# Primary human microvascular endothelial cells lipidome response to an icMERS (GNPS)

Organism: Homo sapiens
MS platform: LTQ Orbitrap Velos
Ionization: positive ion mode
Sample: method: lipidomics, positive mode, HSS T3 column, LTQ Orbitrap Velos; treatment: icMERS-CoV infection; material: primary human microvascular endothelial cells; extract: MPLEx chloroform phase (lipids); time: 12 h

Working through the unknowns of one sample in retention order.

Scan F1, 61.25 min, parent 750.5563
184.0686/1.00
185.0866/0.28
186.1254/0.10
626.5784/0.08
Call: Tentative composition C40H81NO9P+. A better scan would help confirm this. Some main peaks are unassigned, so the spectrum may be mixed.

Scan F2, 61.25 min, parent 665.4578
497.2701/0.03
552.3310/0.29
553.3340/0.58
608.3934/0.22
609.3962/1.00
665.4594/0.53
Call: Tentative composition C42H64O4P+. The selected precursor is its M+2 isotope peak.

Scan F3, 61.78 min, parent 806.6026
361.3032/0.16
387.3390/0.03
392.3085/0.30
415.3554/0.11 C28H47O2+
420.3475/0.11 C26H46NO3+
446.3718/1.00 C29H50O3+•
665.6480/0.12 C46H83NO+•
788.6797/0.19
Call: Tentative composition C47H85NO7P+.

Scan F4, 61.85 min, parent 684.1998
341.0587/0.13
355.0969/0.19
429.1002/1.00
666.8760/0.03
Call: Reads as siloxane background ion. A better scan would help confirm this.

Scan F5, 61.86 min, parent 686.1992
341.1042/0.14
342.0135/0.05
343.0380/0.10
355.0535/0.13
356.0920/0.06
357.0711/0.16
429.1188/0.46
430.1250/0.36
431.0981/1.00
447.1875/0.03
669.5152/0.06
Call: Reads as siloxane background ion. A better scan would help confirm this.

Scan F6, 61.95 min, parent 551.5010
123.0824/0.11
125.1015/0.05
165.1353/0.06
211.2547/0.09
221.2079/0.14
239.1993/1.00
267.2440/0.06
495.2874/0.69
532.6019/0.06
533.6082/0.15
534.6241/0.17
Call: The ion is C35H67O4+.

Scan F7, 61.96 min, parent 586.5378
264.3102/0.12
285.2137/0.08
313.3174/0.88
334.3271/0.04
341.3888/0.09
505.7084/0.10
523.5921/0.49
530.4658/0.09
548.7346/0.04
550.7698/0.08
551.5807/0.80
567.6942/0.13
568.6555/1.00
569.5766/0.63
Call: Tentative composition C35H72NO5+. A better scan would help confirm this. Some main peaks are unassigned, so the spectrum may be mixed.

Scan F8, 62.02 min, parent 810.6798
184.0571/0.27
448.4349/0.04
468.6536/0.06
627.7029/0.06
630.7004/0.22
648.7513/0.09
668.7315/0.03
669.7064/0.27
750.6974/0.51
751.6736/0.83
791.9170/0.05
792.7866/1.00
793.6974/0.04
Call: Tentative composition C48H92NO8+. A better scan would help confirm this.

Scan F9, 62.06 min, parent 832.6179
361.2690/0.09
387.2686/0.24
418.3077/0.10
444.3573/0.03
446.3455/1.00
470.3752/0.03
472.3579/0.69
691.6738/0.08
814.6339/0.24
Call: The ion is C49H87NO7P+. A better scan would help confirm this.

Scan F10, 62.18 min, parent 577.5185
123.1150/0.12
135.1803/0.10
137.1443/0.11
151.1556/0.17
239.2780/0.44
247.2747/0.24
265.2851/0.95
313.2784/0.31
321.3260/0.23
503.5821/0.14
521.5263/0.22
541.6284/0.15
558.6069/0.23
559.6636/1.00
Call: The ion is C37H69O4+. A better scan would help confirm this.

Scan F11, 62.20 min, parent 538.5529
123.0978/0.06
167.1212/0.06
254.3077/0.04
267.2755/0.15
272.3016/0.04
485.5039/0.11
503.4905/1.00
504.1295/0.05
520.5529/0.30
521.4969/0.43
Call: The ion is C35H72NO2+. A better scan would help confirm this. Some main peaks are unassigned, so the spectrum may be mixed.

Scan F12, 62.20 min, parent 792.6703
184.0731/0.17 C9H12O4+•
185.0767/0.03
252.2684/0.13 C17H34N+
264.2679/1.00 C18H34N+
265.2713/0.08
282.2787/0.13 C18H36NO+
614.6220/0.03
Call: A weak lead: HexCer 42:2;O2, C48H91NO8, [M+H-H2O]+.

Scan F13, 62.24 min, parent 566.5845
239.2439/0.03
267.2660/1.00 C18H35O+
268.2216/0.04
282.2702/0.08
295.2424/0.04
296.3024/0.03
300.3166/0.14
310.3271/0.07
510.3322/0.04
548.6045/0.39
549.6300/0.08
Call: Tentative composition C37H76NO2+.

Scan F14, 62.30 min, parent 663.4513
439.2017/0.13 C26H32O4P+
495.2642/1.00 C30H40O4P+
551.3272/0.80 C34H48O4P+
607.3895/0.32 C38H56O4P+ loss of C4H8
663.4515/0.07 C42H64O4P+ precursor
Call: Likely Tris(2,4-di-tert-butylphenyl)phosphate, CC(C)(C)c1ccc(OP(=O)(Oc2ccc(C(C)(C)C)cc2C(C)(C)C)Oc2ccc(C(C)(C)C)cc2C(C)(C)C)c(C(C)(C)C)c1 or a close isomer (C42H63O4P, [M+H]+).
Chance of each structure for C42H63O4P [M+H]+: Tris(2,4-di-tert-butylphenyl)phosphate, CC(C)(C)c1ccc(OP(=O)(Oc2ccc(C(C)(C)C)cc2C(C)(C)C)Oc2ccc(C(C)(C)C)cc2C(C)(C)C)c(C(C)(C)C)c1 (0.40); tris(3,5-ditert-butylphenyl) phosphate, CC(C)(C)c1cc(OP(=O)(Oc2cc(C(C)(C)C)cc(C(C)(C)C)c2)Oc2cc(C(C)(C)C)cc(C(C)(C)C)c2)cc(C(C)(C)C)c1 (0.04); not listed (0.56)

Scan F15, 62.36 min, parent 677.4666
383.1395/0.05 C22H24O4P+
439.2019/0.16 C26H32O4P+
509.2798/0.25 C31H42O4P+
565.3426/1.00 C35H50O4P+
621.4049/0.17 C39H58O4P+ loss of C4H8
Call: Tentative composition C43H66O4P+.

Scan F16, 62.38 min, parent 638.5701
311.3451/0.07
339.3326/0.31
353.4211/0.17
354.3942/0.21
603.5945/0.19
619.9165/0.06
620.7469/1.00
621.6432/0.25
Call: Reads as inorganic or metal-containing ion.

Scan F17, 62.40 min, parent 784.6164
184.0963/0.08 C9H14NO3+
364.3192/0.15 C23H42NO2+
365.3113/0.17
366.2884/0.08
391.3636/0.10
392.3743/0.23
393.3467/0.23 C22H50O3P+
394.3422/0.12 C21H49NO3P+
420.4147/0.09
483.4263/0.12
511.4784/0.07
643.6629/1.00
749.7767/0.10
766.7772/0.26
Call: Tentative composition C45H87NO7P+.

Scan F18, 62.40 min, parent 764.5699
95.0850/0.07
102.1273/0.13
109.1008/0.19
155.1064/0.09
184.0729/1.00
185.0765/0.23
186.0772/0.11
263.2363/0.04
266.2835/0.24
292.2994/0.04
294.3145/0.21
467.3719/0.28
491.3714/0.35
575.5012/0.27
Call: Fragments with one fitting formula: 155.1064 C9H15O2+, 109.1008 C8H13+, 102.1273 C6H16N+, 95.0850 C7H11+. No formula scored well. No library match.

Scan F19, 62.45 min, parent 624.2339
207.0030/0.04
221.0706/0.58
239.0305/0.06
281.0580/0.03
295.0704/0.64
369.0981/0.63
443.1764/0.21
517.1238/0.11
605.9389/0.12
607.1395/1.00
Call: Reads as siloxane background ion. A better scan would help confirm this.

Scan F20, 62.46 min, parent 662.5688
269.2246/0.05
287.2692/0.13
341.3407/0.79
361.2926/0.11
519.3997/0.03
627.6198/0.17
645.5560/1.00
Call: Tentative composition C41H76NO5+. Some main peaks are unassigned, so the spectrum may be mixed.

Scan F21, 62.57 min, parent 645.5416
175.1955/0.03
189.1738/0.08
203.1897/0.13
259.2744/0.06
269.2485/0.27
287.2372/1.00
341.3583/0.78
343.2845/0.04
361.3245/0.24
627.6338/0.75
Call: C41H73O5+; most likely C41H72O5 as [M+H]+. No structure assigned. Some main peaks are unassigned, so the spectrum may be mixed.

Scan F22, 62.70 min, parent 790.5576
184.0282/0.57 C8H9O3P+•
185.0307/0.06
491.3892/0.15
493.3683/0.13 C29H52NO3P+•
601.5580/0.11
605.5630/1.00 C36H78O4P+
755.6675/0.04
773.6857/0.09
Call: Tentative composition C42H81NO10P+. A better scan would help confirm this.

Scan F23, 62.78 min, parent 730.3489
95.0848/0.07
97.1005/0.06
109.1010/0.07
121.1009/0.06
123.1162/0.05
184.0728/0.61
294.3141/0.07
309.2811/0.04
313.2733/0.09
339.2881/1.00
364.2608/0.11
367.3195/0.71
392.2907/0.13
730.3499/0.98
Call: Fragments with one fitting formula: 123.1162 C9H15+, 121.1009 C9H13+, 109.1010 C8H13+, 97.1005 C7H13+, 95.0848 C7H11+. No formula scored well. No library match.

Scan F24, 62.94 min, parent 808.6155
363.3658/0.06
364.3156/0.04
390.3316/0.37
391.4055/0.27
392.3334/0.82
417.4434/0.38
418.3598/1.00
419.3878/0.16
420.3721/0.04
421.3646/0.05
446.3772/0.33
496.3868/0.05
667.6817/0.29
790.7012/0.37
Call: The ion is C47H87NO7P+. A better scan would help confirm this.

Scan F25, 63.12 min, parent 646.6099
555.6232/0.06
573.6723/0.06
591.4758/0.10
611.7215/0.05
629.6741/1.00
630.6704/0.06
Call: Reads as inorganic or metal-containing ion.

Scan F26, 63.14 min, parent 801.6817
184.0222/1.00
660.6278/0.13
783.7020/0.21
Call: Tentative composition C46H94N2O6P+. A better scan would help confirm this. Some main peaks are unassigned, so the spectrum may be mixed.

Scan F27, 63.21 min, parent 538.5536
123.1031/0.05
167.1720/0.06
267.2852/0.03
300.3372/0.03
485.5804/0.10
503.5182/1.00 C35H67O+ loss of H2O + NH3
520.6487/0.42
521.5643/0.49
Call: Tentative composition C35H72NO2+.

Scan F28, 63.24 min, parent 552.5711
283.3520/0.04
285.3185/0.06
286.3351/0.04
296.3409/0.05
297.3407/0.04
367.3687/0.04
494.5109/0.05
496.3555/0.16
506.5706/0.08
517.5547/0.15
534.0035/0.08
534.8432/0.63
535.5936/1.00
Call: Tentative composition C36H74NO2+. A better scan would help confirm this.

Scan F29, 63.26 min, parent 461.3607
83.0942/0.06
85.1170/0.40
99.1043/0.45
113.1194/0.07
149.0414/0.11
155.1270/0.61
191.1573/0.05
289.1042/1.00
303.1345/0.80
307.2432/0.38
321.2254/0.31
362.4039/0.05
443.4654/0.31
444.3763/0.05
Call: The ion is C29H49O4+. A better scan would help confirm this. Some main peaks are unassigned, so the spectrum may be mixed.
